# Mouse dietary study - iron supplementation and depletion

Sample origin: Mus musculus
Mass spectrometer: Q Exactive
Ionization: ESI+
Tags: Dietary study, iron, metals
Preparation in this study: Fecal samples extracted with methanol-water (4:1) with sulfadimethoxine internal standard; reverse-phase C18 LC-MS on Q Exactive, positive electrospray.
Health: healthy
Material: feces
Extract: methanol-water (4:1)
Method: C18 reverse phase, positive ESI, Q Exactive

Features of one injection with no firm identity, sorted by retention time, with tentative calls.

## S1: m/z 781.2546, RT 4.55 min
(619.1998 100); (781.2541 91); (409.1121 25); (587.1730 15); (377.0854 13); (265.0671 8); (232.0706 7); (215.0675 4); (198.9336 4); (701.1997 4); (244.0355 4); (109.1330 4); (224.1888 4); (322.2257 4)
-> [M+Na]+ of C34H46O19; a weak lead is (not validated), CC=C1C(OC2OC(CO)C(O)C(O)C2O)OC=C(C(=O)OC)C1CC(=O)OCC1OC(Oc2c(OC)cc(C=CCO)cc2OC)C(O)C(O)C1O or something close to it.
Structure candidates for C34H46O19 [M+Na]+, most likely first: (not validated), CC=C1C(OC2OC(CO)C(O)C(O)C2O)OC=C(C(=O)OC)C1CC(=O)OCC1OC(Oc2c(OC)cc(C=CCO)cc2OC)C(O)C(O)C1O (0.51) | not listed (0.49)
Annotated peaks: 781.2541 = precursor | 619.1998 = C28H36NaO14+ | 409.1121 = C17H22NaO10+ | 377.0854 = C16H18NaO9+

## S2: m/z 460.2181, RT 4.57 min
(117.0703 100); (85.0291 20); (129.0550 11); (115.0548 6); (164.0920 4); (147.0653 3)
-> [M+NH4]+ of C21H30O10; a weak lead is CC1OC(OCC2OC(OCC=Cc3ccccc3)C(O)C(O)C2O)C(O)C(O)C1O or something close to it. Class: Fatty Acyls.
Structure candidates for C21H30O10 [M+NH4]+, most likely first: CC1OC(OCC2OC(OCC=Cc3ccccc3)C(O)C(O)C2O)C(O)C(O)C1O (0.33) | not listed (0.67)
Annotated peaks: 129.0550 = C6H9O3+ | 117.0703 = C9H9+ | 115.0548 = C9H7+ | 85.0291 = C4H5O2+

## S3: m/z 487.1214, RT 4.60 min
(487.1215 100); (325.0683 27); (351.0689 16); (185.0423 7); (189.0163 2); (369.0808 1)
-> [M+Na]+ of C22H24O11; a weak lead is COc1cc(OC2OC(CO)C(O)C(O)C2O)c2c(c1)OC(c1ccc(O)cc1)C(O)C2=O or something close to it. Class: Flavonoids.
Annotated peaks: 487.1215 = precursor | 351.0689 = C14H16NaO9+ | 325.0683 = C16H14NaO6+ | 189.0163 = C8H6NaO4+ | 185.0423 = C6H10NaO5+

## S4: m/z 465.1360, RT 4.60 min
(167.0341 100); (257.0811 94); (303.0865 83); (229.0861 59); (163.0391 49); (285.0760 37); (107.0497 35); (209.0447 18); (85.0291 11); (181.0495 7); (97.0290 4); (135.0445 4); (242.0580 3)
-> By mass alone: 107.0497 C7H7O+, 85.0291 C4H5O2+.

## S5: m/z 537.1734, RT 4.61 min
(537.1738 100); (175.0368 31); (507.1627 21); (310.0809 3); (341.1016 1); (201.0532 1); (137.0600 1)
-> C27H30NaO10+; most likely C27H30O10 as [M+Na]+. No structure assigned.
Structure candidates for C27H30O10 [M+Na]+, most likely first: COc1cc(C(CO)C(=O)c2ccc(OC(CO)C(O)c3ccc(O)c(OC)c3)c(OC)c2)ccc1O (0.23) | not listed (0.77)
Annotated peaks: 537.1738 = precursor | 507.1627 = C26H28NaO9+ | 341.1016 = C17H18NaO6+ | 201.0532 = C10H10NaO3+ | 175.0368 = C8H8NaO3+ | 137.0600 = C8H9O2+

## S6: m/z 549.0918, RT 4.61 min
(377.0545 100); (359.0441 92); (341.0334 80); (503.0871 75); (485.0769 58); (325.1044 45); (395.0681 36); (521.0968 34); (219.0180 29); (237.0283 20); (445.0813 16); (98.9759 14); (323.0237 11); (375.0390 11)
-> Neutral losses: CO to 521.0968, CH2O2 to 503.0871, CH2O2 + H2O to 485.0769.

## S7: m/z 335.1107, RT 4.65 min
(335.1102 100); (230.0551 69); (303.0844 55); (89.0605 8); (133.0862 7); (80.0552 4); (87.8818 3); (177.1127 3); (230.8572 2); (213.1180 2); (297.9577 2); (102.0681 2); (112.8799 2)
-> Ion formula probably C15H20NaO7+.
Annotated peaks: 335.1102 = precursor | 303.0844 = C14H16NaO6+ | 230.0551 = C11H11NaO4+• | 133.0862 = C6H13O3+ | 89.0605 = C4H9O2+

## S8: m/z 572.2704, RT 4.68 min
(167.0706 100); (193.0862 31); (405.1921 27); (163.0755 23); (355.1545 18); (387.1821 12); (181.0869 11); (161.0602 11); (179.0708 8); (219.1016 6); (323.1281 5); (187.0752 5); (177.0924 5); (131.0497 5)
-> [M+NH4]+ of C27H38O12; a weak lead is Ssioriside, COc1cc(CC(CO)C(COC2OCC(O)C(O)C2O)Cc2cc(OC)c(O)c(OC)c2)cc(OC)c1O or something close to it. Class: Lignan glycosides.
Structure candidates for C27H38O12 [M+NH4]+, most likely first: Ssioriside, COc1cc(CC(CO)C(COC2OCC(O)C(O)C2O)Cc2cc(OC)c(O)c(OC)c2)cc(OC)c1O (0.69) | not listed (0.31)
Annotated peaks: 405.1921 = C22H29O7+ | 219.1016 = C13H15O3+ | 193.0862 = C11H13O3+ | 187.0752 = C12H11O2+ | 181.0869 = C10H13O3+ | 179.0708 = C10H11O3+ | 177.0924 = C11H13O2+ | 167.0706 = C9H11O3+ | 163.0755 = C10H11O2+ | 161.0602 = C10H9O2+ | 131.0497 = C9H7O+

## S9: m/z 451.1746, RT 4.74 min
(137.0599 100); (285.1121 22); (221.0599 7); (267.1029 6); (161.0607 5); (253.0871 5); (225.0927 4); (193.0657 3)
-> C26H27O7+; most likely C26H26O7 as [M+H]+. No structure assigned.
Structure candidates for C26H26O7 [M+H]+, most likely first: COc1cc(C2Oc3cc(OCCO)c4c(c3CC2O)CCc2cc(O)ccc2-4)ccc1O (0.50) | not listed (0.50)
Annotated peaks: 267.1029 = C17H15O3+ | 253.0871 = C16H13O3+ | 225.0927 = C15H13O2+ | 221.0599 = C15H9O2+ | 161.0607 = C10H9O2+ | 137.0599 = C8H9O2+

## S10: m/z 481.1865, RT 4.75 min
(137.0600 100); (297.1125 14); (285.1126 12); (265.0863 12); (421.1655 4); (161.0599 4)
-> Ion formula probably C27H29O8+.
Annotated peaks: 421.1655 = C25H25O6+ | 297.1125 = C18H17O4+ | 285.1126 = C17H17O4+ | 265.0863 = C17H13O3+ | 137.0600 = C8H9O2+

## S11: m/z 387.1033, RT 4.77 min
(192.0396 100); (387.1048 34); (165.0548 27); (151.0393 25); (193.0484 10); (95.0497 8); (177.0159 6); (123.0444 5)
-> By mass alone: 123.0444 C7H7O2+, 95.0497 C6H7O+.

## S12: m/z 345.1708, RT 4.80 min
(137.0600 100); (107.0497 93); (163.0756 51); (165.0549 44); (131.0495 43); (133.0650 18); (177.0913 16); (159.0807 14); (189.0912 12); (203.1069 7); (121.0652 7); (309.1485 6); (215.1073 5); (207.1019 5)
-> [M+H]+ of C20H24O5; best candidate, uncertain: COc1cc(CCC(O)CC(=O)CCc2ccc(O)cc2)ccc1O. Class: Diarylheptanoids.
Structure candidates for C20H24O5 [M+H]+, most likely first: COc1cc(CCC(O)CC(=O)CCc2ccc(O)cc2)ccc1O (0.51) | not listed (0.49)
Annotated peaks: 309.1485 = C20H21O3+ | 215.1073 = C14H15O2+ | 207.1019 = C12H15O3+ | 203.1069 = C13H15O2+ | 189.0912 = C12H13O2+ | 177.0913 = C11H13O2+ | 165.0549 = C9H9O3+ | 163.0756 = C10H11O2+ | 159.0807 = C11H11O+ | 137.0600 = C8H9O2+ | 133.0650 = C9H9O+ | 131.0495 = C9H7O+ | 121.0652 = C8H9O+ | 107.0497 = C7H7O+

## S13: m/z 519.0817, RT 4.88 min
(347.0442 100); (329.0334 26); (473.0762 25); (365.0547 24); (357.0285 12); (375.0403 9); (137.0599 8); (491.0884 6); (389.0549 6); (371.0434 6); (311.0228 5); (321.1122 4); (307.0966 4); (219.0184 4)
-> Neutral losses: CH2O2 to 473.0762, C6H10O5 to 357.0285.

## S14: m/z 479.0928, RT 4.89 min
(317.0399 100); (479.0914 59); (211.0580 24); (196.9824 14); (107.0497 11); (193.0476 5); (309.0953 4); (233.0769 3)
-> Neutral losses: C6H10O5 to 317.0399. By mass alone: 107.0497 C7H7O+.

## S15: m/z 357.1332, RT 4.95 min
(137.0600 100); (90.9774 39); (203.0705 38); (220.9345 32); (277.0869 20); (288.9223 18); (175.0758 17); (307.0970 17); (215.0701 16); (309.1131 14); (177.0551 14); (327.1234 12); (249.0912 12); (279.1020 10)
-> C20H21O6+; most likely C20H20O6 as [M+H]+. No structure assigned.
Structure candidates, most likely first: Balanophonin, COc1cc(C2Oc3c(OC)cc(C=CC=O)cc3C2CO)ccc1O as [M+H]+ (0.21) | 6-hydroxypinoresinol, COc1cc(C2OCC3C2COC3(O)c2ccc(O)c(OC)c2)ccc1O as [M+H-H2O]+ (0.05) | COc1cc(C2OCC3(OC3c3ccc(O)c(OC)c3)C2CO)ccc1O as [M+H-H2O]+ (0.04) | not listed (0.70)
Annotated peaks: 327.1234 = C19H19O5+ | 309.1131 = C19H17O4+ | 307.0970 = C19H15O4+ | 279.1020 = C18H15O3+ | 277.0869 = C18H13O3+ | 249.0912 = C17H13O2+ | 215.0701 = C13H11O3+ | 203.0705 = C12H11O3+ | 177.0551 = C10H9O3+ | 175.0758 = C11H11O2+ | 137.0600 = C8H9O2+
